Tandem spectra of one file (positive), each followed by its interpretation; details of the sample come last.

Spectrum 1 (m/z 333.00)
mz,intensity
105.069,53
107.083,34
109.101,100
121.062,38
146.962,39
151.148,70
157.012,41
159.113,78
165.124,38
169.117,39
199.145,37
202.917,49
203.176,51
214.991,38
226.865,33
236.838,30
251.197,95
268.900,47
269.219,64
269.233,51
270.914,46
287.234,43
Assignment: Unknown. Eluted at 101 s. CE 15.

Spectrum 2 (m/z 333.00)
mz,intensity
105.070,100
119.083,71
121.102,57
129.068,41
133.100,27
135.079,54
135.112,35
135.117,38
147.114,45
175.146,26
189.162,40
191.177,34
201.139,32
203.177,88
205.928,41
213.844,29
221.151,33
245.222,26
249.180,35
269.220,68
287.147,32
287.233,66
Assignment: Unknown. Eluted at 78 s. CE 15.

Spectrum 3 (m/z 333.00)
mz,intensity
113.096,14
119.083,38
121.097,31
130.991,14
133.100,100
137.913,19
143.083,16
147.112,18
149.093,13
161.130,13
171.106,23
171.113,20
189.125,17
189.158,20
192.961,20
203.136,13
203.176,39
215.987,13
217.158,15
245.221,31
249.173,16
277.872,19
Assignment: Unknown. Eluted at 74 s. CE 15.

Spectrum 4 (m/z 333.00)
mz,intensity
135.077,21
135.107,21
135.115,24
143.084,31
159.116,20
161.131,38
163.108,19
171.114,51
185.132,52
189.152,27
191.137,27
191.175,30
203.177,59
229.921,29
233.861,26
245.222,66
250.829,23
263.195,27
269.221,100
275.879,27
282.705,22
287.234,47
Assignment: No confident match or formula. Eluted at 89 s. CE 15.

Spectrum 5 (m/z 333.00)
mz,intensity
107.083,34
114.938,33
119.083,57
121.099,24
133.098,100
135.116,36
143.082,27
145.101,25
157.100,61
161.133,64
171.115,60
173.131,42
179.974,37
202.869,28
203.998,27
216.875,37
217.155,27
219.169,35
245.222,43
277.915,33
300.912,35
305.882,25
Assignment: No confident match or formula. Eluted at 87 s. CE 15.

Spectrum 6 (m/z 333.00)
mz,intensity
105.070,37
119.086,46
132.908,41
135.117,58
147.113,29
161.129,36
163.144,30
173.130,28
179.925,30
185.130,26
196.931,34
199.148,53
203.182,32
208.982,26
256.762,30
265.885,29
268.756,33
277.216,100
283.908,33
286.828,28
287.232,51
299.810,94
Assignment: Not annotated. Eluted at 112 s. CE 15.

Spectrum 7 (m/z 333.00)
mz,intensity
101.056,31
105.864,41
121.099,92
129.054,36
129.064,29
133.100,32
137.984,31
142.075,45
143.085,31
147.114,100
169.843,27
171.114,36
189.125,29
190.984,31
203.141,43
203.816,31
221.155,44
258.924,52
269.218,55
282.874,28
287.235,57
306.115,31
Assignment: No confident match or formula. Eluted at 63 s. CE 15.

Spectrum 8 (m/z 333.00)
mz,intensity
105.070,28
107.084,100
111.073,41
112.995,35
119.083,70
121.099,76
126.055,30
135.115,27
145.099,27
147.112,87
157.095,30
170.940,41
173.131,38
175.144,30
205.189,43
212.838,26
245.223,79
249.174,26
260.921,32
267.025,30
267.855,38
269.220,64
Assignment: No annotation. Eluted at 105 s. CE 15.

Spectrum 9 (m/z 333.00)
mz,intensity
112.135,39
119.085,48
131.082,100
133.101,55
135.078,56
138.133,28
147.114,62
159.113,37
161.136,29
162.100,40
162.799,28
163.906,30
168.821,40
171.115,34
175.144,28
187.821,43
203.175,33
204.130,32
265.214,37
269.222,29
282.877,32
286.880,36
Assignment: No confident match or formula. Eluted at 122 s. CE 15.

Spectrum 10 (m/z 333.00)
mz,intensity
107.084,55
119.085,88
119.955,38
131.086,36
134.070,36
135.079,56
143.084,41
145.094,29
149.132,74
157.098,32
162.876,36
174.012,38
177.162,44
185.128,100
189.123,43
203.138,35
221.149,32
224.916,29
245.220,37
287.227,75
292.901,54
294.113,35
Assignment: No confident match or formula. Eluted at 103 s. CE 15.

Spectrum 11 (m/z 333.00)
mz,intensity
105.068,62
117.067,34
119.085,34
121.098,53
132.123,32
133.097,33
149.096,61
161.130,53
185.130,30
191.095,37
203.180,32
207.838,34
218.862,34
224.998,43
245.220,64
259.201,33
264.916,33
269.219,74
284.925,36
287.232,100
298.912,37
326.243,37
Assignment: Not annotated. Eluted at 91 s. CE 15.

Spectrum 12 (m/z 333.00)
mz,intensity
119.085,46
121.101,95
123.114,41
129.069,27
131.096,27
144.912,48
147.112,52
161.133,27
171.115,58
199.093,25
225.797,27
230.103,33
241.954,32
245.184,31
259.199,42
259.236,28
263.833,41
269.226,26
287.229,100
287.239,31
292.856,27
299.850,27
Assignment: Unknown. Eluted at 97 s. CE 15.

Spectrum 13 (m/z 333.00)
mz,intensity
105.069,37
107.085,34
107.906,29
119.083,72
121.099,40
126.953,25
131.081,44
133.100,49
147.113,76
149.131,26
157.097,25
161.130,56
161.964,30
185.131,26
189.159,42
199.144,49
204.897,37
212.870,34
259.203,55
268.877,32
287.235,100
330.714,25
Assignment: Unknown. Eluted at 70 s. CE 15.

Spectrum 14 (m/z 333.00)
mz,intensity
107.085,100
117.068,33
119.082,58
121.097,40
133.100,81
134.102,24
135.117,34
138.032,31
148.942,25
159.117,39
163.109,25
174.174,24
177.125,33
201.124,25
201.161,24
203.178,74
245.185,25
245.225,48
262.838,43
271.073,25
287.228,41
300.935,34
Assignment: Not annotated. Eluted at 80 s. CE 15.

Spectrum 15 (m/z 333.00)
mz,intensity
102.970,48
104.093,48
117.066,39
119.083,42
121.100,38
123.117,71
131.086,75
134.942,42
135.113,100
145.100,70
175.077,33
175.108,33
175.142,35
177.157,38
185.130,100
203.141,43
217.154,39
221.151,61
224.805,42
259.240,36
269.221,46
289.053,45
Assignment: Unassigned. Eluted at 66 s. CE 15.

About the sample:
Instrument: Waters SYNAPT G2-S
